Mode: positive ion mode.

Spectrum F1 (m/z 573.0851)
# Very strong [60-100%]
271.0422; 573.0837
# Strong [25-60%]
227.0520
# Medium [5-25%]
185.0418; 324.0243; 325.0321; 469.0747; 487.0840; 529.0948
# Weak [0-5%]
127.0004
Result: Tentatively Quercetin 3-O-malonylglucoside, O=C(O)CC(=O)OCC1OC(Oc2c(-c3ccc(O)c(O)c3)oc3cc(O)cc(O)c3c2=O)C(O)C(O)C1O or a related isomer (C24H22O15, [M+Na]+). Class: Flavonoids. tR 4.8 min.
Possible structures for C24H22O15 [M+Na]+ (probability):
- Quercetin 3-O-malonylglucoside, O=C(O)CC(=O)OCC1OC(Oc2c(-c3ccc(O)c(O)c3)oc3cc(O)cc(O)c3c2=O)C(O)C(O)C1O, p=0.54
- O=C(O)CC(=O)OC1C(O)C(CO)OC(Oc2c(-c3ccc(O)c(O)c3)oc3cc(O)cc(O)c3c2=O)C1O, p=0.07
- O=C(O)CC(=O)OC1C(Oc2c(-c3ccc(O)c(O)c3)oc3cc(O)cc(O)c3c2=O)OC(CO)C(O)C1O, p=0.05
- not listed, p=0.34
Assigned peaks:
- m/z 573.0837 precursor
- m/z 529.0948 C23H22NaO13+ (loss of CO2)
- m/z 487.0840 C21H20NaO12+ (loss of C3H2O3)
- m/z 325.0321 C15H10NaO7+
- m/z 324.0243 C15H9NaO7+•
- m/z 271.0422 C9H12NaO8+
- m/z 227.0520 C8H12NaO6+
- m/z 185.0418 C6H10NaO5+
- m/z 127.0004 C3H4NaO4+

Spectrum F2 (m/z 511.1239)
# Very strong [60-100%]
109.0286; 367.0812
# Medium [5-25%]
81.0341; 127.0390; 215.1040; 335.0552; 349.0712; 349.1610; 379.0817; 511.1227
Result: Tentative composition C26H23O11+. tR 4.8 min.
Assigned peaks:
- m/z 511.1227 precursor
- m/z 379.0817 C21H15O7+ (loss of C5H8O4)
- m/z 367.0812 C20H15O7+ (loss of C6H8O4)
- m/z 349.0712 C20H13O6+ (loss of C6H10O5)
- m/z 335.0552 C19H11O6+ (loss of C7H12O5)
- m/z 127.0390 C6H7O3+
- m/z 109.0286 C6H5O2+
- m/z 81.0341 C5H5O+

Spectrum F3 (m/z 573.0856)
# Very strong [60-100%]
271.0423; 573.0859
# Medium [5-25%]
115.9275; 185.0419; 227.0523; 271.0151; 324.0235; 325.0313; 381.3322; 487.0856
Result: Tentatively Quercetin 3-O-malonylglucoside, O=C(O)CC(=O)OCC1OC(Oc2c(-c3ccc(O)c(O)c3)oc3cc(O)cc(O)c3c2=O)C(O)C(O)C1O or a related isomer (C24H22O15, [M+Na]+). Class: Flavonoids. tR 4.8 min.
Possible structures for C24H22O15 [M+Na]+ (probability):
- Quercetin 3-O-malonylglucoside, O=C(O)CC(=O)OCC1OC(Oc2c(-c3ccc(O)c(O)c3)oc3cc(O)cc(O)c3c2=O)C(O)C(O)C1O, p=0.53
- O=C(O)CC(=O)OC1C(O)C(CO)OC(Oc2c(-c3ccc(O)c(O)c3)oc3cc(O)cc(O)c3c2=O)C1O, p=0.07
- O=C(O)CC(=O)OC1C(Oc2c(-c3ccc(O)c(O)c3)oc3cc(O)cc(O)c3c2=O)OC(CO)C(O)C1O, p=0.05
- not listed, p=0.35
Assigned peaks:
- m/z 573.0859 precursor
- m/z 487.0856 C21H20NaO12+ (loss of C3H2O3)
- m/z 325.0313 C15H10NaO7+
- m/z 324.0235 C15H9NaO7+•
- m/z 271.0423 C9H12NaO8+
- m/z 227.0523 C8H12NaO6+
- m/z 185.0419 C6H10NaO5+

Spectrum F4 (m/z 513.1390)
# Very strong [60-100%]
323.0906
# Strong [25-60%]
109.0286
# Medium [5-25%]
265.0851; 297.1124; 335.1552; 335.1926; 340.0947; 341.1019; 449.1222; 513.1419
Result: Tentative composition C26H25O11+. tR 4.8 min.
Assigned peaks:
- m/z 513.1419 precursor
- m/z 449.1222 C25H21O8+ (loss of CH2O2 + H2O)
- m/z 341.1019 C19H17O6+ (loss of C7H8O5)
- m/z 340.0947 C19H16O6+•
- m/z 323.0906 C19H15O5+ (loss of C7H10O6)
- m/z 297.1124 C18H17O4+
- m/z 265.0851 C17H13O3+
- m/z 109.0286 C6H5O2+

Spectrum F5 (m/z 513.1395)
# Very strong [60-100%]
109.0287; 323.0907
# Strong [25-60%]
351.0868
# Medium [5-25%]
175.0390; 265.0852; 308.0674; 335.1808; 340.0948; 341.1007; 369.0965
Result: Tentative composition C26H25O11+. tR 4.9 min.
Assigned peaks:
- m/z 369.0965 C20H17O7+ (loss of C6H8O4)
- m/z 351.0868 C20H15O6+ (loss of C6H10O5)
- m/z 340.0948 C19H16O6+•
- m/z 323.0907 C19H15O5+ (loss of C7H10O6)
- m/z 308.0674 C18H12O5+•
- m/z 265.0852 C17H13O3+
- m/z 175.0390 C10H7O3+
- m/z 109.0287 C6H5O2+

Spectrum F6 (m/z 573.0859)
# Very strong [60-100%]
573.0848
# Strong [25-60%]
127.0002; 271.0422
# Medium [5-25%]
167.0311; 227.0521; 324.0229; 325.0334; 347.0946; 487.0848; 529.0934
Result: Tentatively Quercetin 3-O-malonylglucoside, O=C(O)CC(=O)OCC1OC(Oc2c(-c3ccc(O)c(O)c3)oc3cc(O)cc(O)c3c2=O)C(O)C(O)C1O or a related isomer (C24H22O15, [M+Na]+). tR 4.9 min.
Possible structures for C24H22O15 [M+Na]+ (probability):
- Quercetin 3-O-malonylglucoside, O=C(O)CC(=O)OCC1OC(Oc2c(-c3ccc(O)c(O)c3)oc3cc(O)cc(O)c3c2=O)C(O)C(O)C1O, p=0.52
- O=C(O)CC(=O)OC1C(O)C(CO)OC(Oc2c(-c3ccc(O)c(O)c3)oc3cc(O)cc(O)c3c2=O)C1O, p=0.07
- O=C(O)CC(=O)OC1C(Oc2c(-c3ccc(O)c(O)c3)oc3cc(O)cc(O)c3c2=O)OC(CO)C(O)C1O, p=0.05
- not listed, p=0.36
Assigned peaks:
- m/z 573.0848 precursor
- m/z 529.0934 C23H22NaO13+ (loss of CO2)
- m/z 487.0848 C21H20NaO12+ (loss of C3H2O3)
- m/z 324.0229 C15H9NaO7+•
- m/z 271.0422 C9H12NaO8+
- m/z 227.0521 C8H12NaO6+
- m/z 167.0311 C6H8NaO4+
- m/z 127.0002 C3H4NaO4+

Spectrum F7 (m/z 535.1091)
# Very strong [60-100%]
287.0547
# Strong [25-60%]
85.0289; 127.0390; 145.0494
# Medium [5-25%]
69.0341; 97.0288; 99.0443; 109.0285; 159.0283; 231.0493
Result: Likely UNII-Y21Y84KXUM, O=C(O)CC(=O)OCC1OC(Oc2c(-c3ccc(O)cc3)oc3cc(O)cc(O)c3c2=O)C(O)C(O)C1O or a close isomer (C24H22O14, [M+H]+). tR 4.9 min.
Possible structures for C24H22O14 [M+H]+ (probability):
- UNII-Y21Y84KXUM, O=C(O)CC(=O)OCC1OC(Oc2c(-c3ccc(O)cc3)oc3cc(O)cc(O)c3c2=O)C(O)C(O)C1O, p=0.75
- not listed, p=0.25
Assigned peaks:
- m/z 287.0547 C15H11O6+
- m/z 231.0493 C9H11O7+
- m/z 159.0283 C6H7O5+
- m/z 145.0494 C6H9O4+
- m/z 127.0390 C6H7O3+
- m/z 109.0285 C6H5O2+
- m/z 99.0443 C5H7O2+
- m/z 97.0288 C5H5O2+
- m/z 85.0289 C4H5O2+
- m/z 69.0341 C4H5O+

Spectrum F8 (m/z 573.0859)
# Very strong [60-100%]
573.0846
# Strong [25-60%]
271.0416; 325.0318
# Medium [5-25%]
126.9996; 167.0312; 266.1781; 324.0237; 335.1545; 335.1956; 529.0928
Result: The ion is C24H22NaO15+. A better scan would help confirm this. tR 4.9 min.
Possible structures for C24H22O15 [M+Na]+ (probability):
- COC(=O)C(=O)OCC1OC(Oc2c(-c3ccc(O)c(O)c3)oc3cc(O)cc(O)c3c2=O)C(O)C(O)C1O, p=0.14
- Quercetin 3-O-malonylglucoside, O=C(O)CC(=O)OCC1OC(Oc2c(-c3ccc(O)c(O)c3)oc3cc(O)cc(O)c3c2=O)C(O)C(O)C1O, p=0.12
- O=C(O)CC(=O)OC1C(Oc2c(-c3ccc(O)c(O)c3)oc3cc(O)cc(O)c3c2=O)OC(CO)C(O)C1O, p=0.05
- O=C(O)CC(=O)OC1C(O)C(CO)OC(Oc2c(-c3ccc(O)c(O)c3)oc3cc(O)cc(O)c3c2=O)C1O, p=0.04
- not listed, p=0.65
Assigned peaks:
- m/z 573.0846 precursor
- m/z 325.0318 C15H10NaO7+
- m/z 324.0237 C15H9NaO7+•
- m/z 271.0416 C9H12NaO8+
- m/z 167.0312 C6H8NaO4+
- m/z 126.9996 C3H4NaO4+

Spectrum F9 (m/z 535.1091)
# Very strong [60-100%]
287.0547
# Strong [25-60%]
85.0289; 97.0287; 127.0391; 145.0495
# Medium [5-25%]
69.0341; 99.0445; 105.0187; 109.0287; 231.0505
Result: Likely UNII-Y21Y84KXUM, O=C(O)CC(=O)OCC1OC(Oc2c(-c3ccc(O)cc3)oc3cc(O)cc(O)c3c2=O)C(O)C(O)C1O or a close isomer (C24H22O14, [M+H]+). tR 5.0 min.
Possible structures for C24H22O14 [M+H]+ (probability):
- UNII-Y21Y84KXUM, O=C(O)CC(=O)OCC1OC(Oc2c(-c3ccc(O)cc3)oc3cc(O)cc(O)c3c2=O)C(O)C(O)C1O, p=0.74
- not listed, p=0.26
Assigned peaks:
- m/z 287.0547 C15H11O6+
- m/z 231.0505 C9H11O7+
- m/z 145.0495 C6H9O4+
- m/z 127.0391 C6H7O3+
- m/z 109.0287 C6H5O2+
- m/z 105.0187 C3H5O4+
- m/z 99.0445 C5H7O2+
- m/z 97.0287 C5H5O2+
- m/z 85.0289 C4H5O2+
- m/z 69.0341 C4H5O+

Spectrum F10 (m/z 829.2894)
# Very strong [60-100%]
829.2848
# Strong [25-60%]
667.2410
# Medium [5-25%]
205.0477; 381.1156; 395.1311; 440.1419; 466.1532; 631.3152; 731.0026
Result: Ion C39H50NaO18+, likely [M+Na]+ of C39H50O18; structure open. Class: Lignan glycosides. tR 5.0 min.
Possible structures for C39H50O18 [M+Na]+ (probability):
- COc1cc(C2OCC3C(c4cc(OC)c(OC(CO)C(O)c5cc(OC)c(OC6OC(CO)C(O)C(O)C6O)c(OC)c5)c(OC)c4)OCC23)cc(OC)c1O, p=0.29
- COc1cc(C(O)C(CO)Oc2c(OC)cc(C3OCC4C(c5cc(OC)c(OC6OC(CO)C(O)C(O)C6O)c(OC)c5)OCC34)cc2OC)cc(OC)c1O, p=0.07
- COc1cc(C2OCC3C(c4cc(OC)c(OC(CO)C(O)c5ccc(OC)c(OC6OC(CO)C(O)C(O)C6O)c5OC)c(OC)c4)OCC23)cc(OC)c1O (in silico), p=0.03
- not listed, p=0.61
Assigned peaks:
- m/z 829.2848 precursor
- m/z 631.3152 C34H47O11+ (loss of C5H3NaO7)
- m/z 440.1419 C31H20O3+•
- m/z 395.1311 C17H24NaO9+
- m/z 381.1156 C16H22NaO9+
- m/z 205.0477 C9H10NaO4+

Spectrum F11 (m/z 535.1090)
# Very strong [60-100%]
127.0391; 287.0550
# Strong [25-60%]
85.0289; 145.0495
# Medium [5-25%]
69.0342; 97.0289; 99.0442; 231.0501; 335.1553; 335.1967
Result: Likely UNII-Y21Y84KXUM, O=C(O)CC(=O)OCC1OC(Oc2c(-c3ccc(O)cc3)oc3cc(O)cc(O)c3c2=O)C(O)C(O)C1O or a close isomer (C24H22O14, [M+H]+). tR 5.0 min.
Possible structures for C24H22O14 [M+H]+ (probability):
- UNII-Y21Y84KXUM, O=C(O)CC(=O)OCC1OC(Oc2c(-c3ccc(O)cc3)oc3cc(O)cc(O)c3c2=O)C(O)C(O)C1O, p=0.73
- not listed, p=0.27
Assigned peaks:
- m/z 287.0550 C15H11O6+
- m/z 231.0501 C9H11O7+
- m/z 145.0495 C6H9O4+
- m/z 127.0391 C6H7O3+
- m/z 99.0442 C5H7O2+
- m/z 97.0289 C5H5O2+
- m/z 85.0289 C4H5O2+
- m/z 69.0342 C4H5O+

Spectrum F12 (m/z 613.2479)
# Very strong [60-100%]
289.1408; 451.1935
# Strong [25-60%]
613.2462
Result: Ion C27H42NaO14+, likely [M+Na]+ of C27H42O14; structure open. tR 5.1 min.
Assigned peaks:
- m/z 613.2462 precursor
- m/z 451.1935 C21H32NaO9+ (loss of C6H10O5)
- m/z 289.1408 C15H22NaO4+

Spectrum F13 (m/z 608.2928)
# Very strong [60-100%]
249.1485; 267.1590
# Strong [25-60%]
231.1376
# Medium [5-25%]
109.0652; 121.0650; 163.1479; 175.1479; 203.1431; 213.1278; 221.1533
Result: Tentative composition C27H46NO14+. tR 5.1 min.
Assigned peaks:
- m/z 267.1590 C15H23O4+
- m/z 249.1485 C15H21O3+
- m/z 231.1376 C15H19O2+
- m/z 221.1533 C14H21O2+
- m/z 213.1278 C15H17O+
- m/z 203.1431 C14H19O+
- m/z 175.1479 C13H19+
- m/z 163.1479 C12H19+
- m/z 121.0650 C8H9O+
- m/z 109.0652 C7H9O+

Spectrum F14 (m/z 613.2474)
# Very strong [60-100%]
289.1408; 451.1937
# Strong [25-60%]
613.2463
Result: Ion C27H42NaO14+, likely [M+Na]+ of C27H42O14; structure open. tR 5.1 min.
Assigned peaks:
- m/z 613.2463 precursor
- m/z 451.1937 C21H32NaO9+ (loss of C6H10O5)
- m/z 289.1408 C15H22NaO4+

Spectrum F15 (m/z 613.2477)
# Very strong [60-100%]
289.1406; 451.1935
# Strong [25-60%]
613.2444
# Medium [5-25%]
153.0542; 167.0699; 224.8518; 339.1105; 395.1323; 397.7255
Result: Tentative composition C27H42NaO14+. tR 5.1 min.
Assigned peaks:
- m/z 613.2444 precursor
- m/z 451.1935 C21H32NaO9+ (loss of C6H10O5)
- m/z 289.1406 C15H22NaO4+
- m/z 167.0699 C9H11O3+
- m/z 153.0542 C8H9O3+

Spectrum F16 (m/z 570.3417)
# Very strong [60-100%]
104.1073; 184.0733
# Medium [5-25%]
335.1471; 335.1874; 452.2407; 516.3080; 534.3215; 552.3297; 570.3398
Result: A weak lead: LPC 18:1;O3, C26H52NO10P, [M+H]+. tR 5.1 min.
Assigned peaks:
- m/z 570.3398 precursor
- m/z 552.3297 C26H51NO9P+ (loss of H2O)
- m/z 534.3215 C26H49NO8P+ (loss of 2 H2O)
- m/z 516.3080 C26H47NO7P+ (loss of 3 H2O)
- m/z 452.2407 C20H39NO8P+ (loss of C6H14O2)
- m/z 335.1471 C11H28O9P+
- m/z 184.0733 C5H15NO4P+
- m/z 104.1073 C5H14NO+

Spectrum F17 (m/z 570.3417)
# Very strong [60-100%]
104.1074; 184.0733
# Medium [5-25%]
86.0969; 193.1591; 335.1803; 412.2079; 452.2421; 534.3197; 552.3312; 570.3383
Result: A weak lead: LPC 18:1;O3, C26H52NO10P, [M+H]+. tR 5.2 min.
Assigned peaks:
- m/z 570.3383 precursor
- m/z 552.3312 C26H51NO9P+ (loss of H2O)
- m/z 534.3197 C26H49NO8P+ (loss of 2 H2O)
- m/z 452.2421 C20H39NO8P+ (loss of C6H14O2)
- m/z 412.2079 C17H35NO8P+ (loss of C9H18O2)
- m/z 193.1591 C13H21O+
- m/z 184.0733 C5H15NO4P+
- m/z 104.1074 C5H14NO+
- m/z 86.0969 C5H12N+

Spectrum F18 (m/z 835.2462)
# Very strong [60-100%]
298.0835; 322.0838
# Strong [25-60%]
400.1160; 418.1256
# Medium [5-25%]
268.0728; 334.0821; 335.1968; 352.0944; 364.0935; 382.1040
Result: Tentative composition C38H44NO20+. What was isolated is the M+1 isotope of that ion. tR 5.2 min.

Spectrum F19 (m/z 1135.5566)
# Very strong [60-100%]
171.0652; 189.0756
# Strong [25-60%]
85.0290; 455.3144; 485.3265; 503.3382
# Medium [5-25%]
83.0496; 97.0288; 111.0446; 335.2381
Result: Tentatively CC(=O)OC1C(O)C(OC2C(OC(=O)C34CCC(C)(C)CC3C3=CCC5C6(C)CC(O)C(OC7OC(CO)C(O)C(O)C7O)C(CO)(CO)C6CCC5(C)C3(C)CC4O)OCC(O)C2O)OC(C)C1OC1OCC(O)C(O)C1O or a related isomer (C54H86O25, [M+H]+). tR 5.4 min.
Assigned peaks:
- m/z 503.3382 C30H47O6+
- m/z 485.3265 C30H45O5+
- m/z 455.3144 C29H43O4+
- m/z 335.2381 C24H31O+
- m/z 189.0756 C8H13O5+
- m/z 171.0652 C8H11O4+
- m/z 111.0446 C6H7O2+
- m/z 97.0288 C5H5O2+
- m/z 85.0290 C4H5O2+
- m/z 83.0496 C5H7O+

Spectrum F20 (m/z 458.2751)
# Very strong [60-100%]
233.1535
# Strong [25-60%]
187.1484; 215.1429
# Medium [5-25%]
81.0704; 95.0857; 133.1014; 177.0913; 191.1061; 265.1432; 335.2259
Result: Ranked ion formulas (unconfirmed): C23H40NO8+, score 0.63. If C23H40NO8+: assigned ions: 265.1432 C15H21O4+, 233.1535 C15H21O2+, 215.1429 C15H19O+, 191.1061 C12H15O2+, 187.1484 C14H19+, 177.0913 C11H13O2+, 133.1014 C10H13+, 95.0857 C7H11+, 81.0704 C6H9+. tR 5.5 min.

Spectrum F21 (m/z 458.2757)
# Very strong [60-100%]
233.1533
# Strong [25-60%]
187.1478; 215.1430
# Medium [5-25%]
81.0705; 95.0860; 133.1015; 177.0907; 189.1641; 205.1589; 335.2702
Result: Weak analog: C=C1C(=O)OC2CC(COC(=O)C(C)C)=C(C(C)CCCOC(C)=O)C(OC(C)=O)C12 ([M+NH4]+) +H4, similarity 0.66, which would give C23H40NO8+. Ranked ion formulas (unconfirmed): C23H40NO8+, score 0.73. If C23H40NO8+: fragments: 233.1533 C15H21O2+, 215.1430 C15H19O+, 205.1589 C14H21O+, 189.1641 C14H21+, 187.1478 C14H19+, 177.0907 C11H13O2+, 133.1015 C10H13+, 95.0860 C7H11+, 81.0705 C6H9+. tR 5.5 min.

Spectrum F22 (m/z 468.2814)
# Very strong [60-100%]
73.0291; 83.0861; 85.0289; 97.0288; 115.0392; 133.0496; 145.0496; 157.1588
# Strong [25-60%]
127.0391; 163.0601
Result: Tentatively CC(C)=CCCC(C)CCOC1OC(COC2OCC(O)C(O)C2O)C(O)C(O)C1O or a related isomer (C21H38O10, [M+NH4]+). tR 5.7 min.
Possible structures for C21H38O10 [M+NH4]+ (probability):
- CC(C)=CCCC(C)CCOC1OC(COC2OCC(O)C(O)C2O)C(O)C(O)C1O, p=0.18
- not listed, p=0.82
Assigned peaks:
- m/z 163.0601 C6H11O5+
- m/z 157.1588 C10H21O+
- m/z 145.0496 C6H9O4+
- m/z 133.0496 C5H9O4+
- m/z 127.0391 C6H7O3+
- m/z 115.0392 C5H7O3+
- m/z 97.0288 C5H5O2+
- m/z 85.0289 C4H5O2+
- m/z 83.0861 C6H11+
- m/z 73.0291 C3H5O2+

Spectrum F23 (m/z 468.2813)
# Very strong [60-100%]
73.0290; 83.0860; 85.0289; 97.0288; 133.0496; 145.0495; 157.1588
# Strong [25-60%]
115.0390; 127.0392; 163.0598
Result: Tentatively CC(C)=CCCC(C)CCOC1OC(COC2OCC(O)C(O)C2O)C(O)C(O)C1O or a related isomer (C21H38O10, [M+NH4]+). tR 5.7 min.
Possible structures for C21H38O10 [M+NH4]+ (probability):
- CC(C)=CCCC(C)CCOC1OC(COC2OCC(O)C(O)C2O)C(O)C(O)C1O, p=0.18
- not listed, p=0.82
Assigned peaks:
- m/z 163.0598 C6H11O5+
- m/z 157.1588 C10H21O+
- m/z 145.0495 C6H9O4+
- m/z 133.0496 C5H9O4+
- m/z 127.0392 C6H7O3+
- m/z 115.0390 C5H7O3+
- m/z 97.0288 C5H5O2+
- m/z 85.0289 C4H5O2+
- m/z 83.0860 C6H11+
- m/z 73.0290 C3H5O2+

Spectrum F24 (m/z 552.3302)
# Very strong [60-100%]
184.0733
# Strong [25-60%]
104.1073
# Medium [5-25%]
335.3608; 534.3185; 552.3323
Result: A weak lead: LPC 18:2;O2, C26H50NO9P, [M+H]+. tR 6.0 min.
Assigned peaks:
- m/z 552.3323 precursor
- m/z 534.3185 C26H49NO8P+ (loss of H2O)
- m/z 184.0733 C5H15NO4P+
- m/z 104.1073 C5H14NO+

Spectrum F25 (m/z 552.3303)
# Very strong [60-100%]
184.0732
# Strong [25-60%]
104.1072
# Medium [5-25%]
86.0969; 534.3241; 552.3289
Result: A weak lead: LPC 18:2;O2, C26H50NO9P, [M+H]+. tR 6.0 min.
Assigned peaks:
- m/z 552.3289 precursor
- m/z 184.0732 C5H15NO4P+
- m/z 104.1072 C5H14NO+
- m/z 86.0969 C5H12N+

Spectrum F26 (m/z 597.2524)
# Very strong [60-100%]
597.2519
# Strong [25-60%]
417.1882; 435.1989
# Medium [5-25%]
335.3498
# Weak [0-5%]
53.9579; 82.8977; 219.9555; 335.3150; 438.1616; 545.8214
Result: Precursor loses C6H10O5 to 435.1989, C6H12O6 to 417.1882. tR 6.0 min.

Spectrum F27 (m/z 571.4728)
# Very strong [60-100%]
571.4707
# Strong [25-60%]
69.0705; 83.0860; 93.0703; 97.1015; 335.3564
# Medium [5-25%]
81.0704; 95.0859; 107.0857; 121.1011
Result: Tentative composition C37H63O4+. tR 6.1 min.
Assigned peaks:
- m/z 571.4707 precursor
- m/z 121.1011 C9H13+
- m/z 107.0857 C8H11+
- m/z 97.1015 C7H13+
- m/z 95.0859 C7H11+
- m/z 93.0703 C7H9+
- m/z 83.0860 C6H11+
- m/z 81.0704 C6H9+
- m/z 69.0705 C5H9+

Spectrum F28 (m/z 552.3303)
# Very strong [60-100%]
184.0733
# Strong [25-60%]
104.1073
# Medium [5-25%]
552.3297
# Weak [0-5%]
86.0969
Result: A weak lead: LPC 18:2;O2, C26H50NO9P, [M+H]+. tR 6.1 min.
Assigned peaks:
- m/z 552.3297 precursor
- m/z 184.0733 C5H15NO4P+
- m/z 104.1073 C5H14NO+
- m/z 86.0969 C5H12N+

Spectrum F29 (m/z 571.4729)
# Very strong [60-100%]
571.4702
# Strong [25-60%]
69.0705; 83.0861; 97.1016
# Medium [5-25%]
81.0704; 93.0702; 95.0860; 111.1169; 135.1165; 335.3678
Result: Tentative composition C37H63O4+. tR 6.1 min.
Assigned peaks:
- m/z 571.4702 precursor
- m/z 335.3678 C24H47+
- m/z 135.1165 C10H15+
- m/z 111.1169 C8H15+
- m/z 97.1016 C7H13+
- m/z 95.0860 C7H11+
- m/z 93.0702 C7H9+
- m/z 83.0861 C6H11+
- m/z 81.0704 C6H9+
- m/z 69.0705 C5H9+

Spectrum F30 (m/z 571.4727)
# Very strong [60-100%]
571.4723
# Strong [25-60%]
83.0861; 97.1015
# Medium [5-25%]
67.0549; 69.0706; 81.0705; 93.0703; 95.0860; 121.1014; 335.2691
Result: Tentative composition C37H63O4+. tR 6.1 min.
Assigned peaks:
- m/z 571.4723 precursor
- m/z 121.1014 C9H13+
- m/z 97.1015 C7H13+
- m/z 95.0860 C7H11+
- m/z 93.0703 C7H9+
- m/z 83.0861 C6H11+
- m/z 81.0705 C6H9+
- m/z 69.0706 C5H9+
- m/z 67.0549 C5H7+

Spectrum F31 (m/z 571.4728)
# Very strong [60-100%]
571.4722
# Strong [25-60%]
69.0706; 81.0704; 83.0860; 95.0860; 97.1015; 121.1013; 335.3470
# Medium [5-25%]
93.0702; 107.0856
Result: Tentative composition C37H63O4+. tR 6.1 min.
Assigned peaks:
- m/z 571.4722 precursor
- m/z 121.1013 C9H13+
- m/z 107.0856 C8H11+
- m/z 97.1015 C7H13+
- m/z 95.0860 C7H11+
- m/z 93.0702 C7H9+
- m/z 83.0860 C6H11+
- m/z 81.0704 C6H9+
- m/z 69.0706 C5H9+

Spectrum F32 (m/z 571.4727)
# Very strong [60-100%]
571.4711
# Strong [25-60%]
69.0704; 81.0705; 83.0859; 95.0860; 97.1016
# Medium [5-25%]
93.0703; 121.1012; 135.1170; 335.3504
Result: Tentative composition C37H63O4+. tR 6.1 min.
Assigned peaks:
- m/z 571.4711 precursor
- m/z 135.1170 C10H15+
- m/z 121.1012 C9H13+
- m/z 97.1016 C7H13+
- m/z 95.0860 C7H11+
- m/z 93.0703 C7H9+
- m/z 83.0859 C6H11+
- m/z 81.0705 C6H9+
- m/z 69.0704 C5H9+

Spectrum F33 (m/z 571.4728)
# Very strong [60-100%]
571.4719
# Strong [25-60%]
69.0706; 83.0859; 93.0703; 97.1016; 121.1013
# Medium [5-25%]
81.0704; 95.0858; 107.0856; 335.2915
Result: Tentative composition C37H63O4+. tR 6.1 min.
Assigned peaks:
- m/z 571.4719 precursor
- m/z 121.1013 C9H13+
- m/z 107.0856 C8H11+
- m/z 97.1016 C7H13+
- m/z 95.0858 C7H11+
- m/z 93.0703 C7H9+
- m/z 83.0859 C6H11+
- m/z 81.0704 C6H9+
- m/z 69.0706 C5H9+

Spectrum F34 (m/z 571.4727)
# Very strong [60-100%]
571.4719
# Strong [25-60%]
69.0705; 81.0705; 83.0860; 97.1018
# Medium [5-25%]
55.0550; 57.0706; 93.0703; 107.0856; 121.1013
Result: Tentative composition C37H63O4+. tR 6.2 min.
Assigned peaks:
- m/z 571.4719 precursor
- m/z 121.1013 C9H13+
- m/z 107.0856 C8H11+
- m/z 97.1018 C7H13+
- m/z 93.0703 C7H9+
- m/z 83.0860 C6H11+
- m/z 81.0705 C6H9+
- m/z 69.0705 C5H9+
- m/z 57.0706 C4H9+
- m/z 55.0550 C4H7+

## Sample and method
Organism or sample type: Rumex scutatus
MS platform: Orbitrap Fusion
Sample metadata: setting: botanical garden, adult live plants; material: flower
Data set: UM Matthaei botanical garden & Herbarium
Keywords: Plant peptides
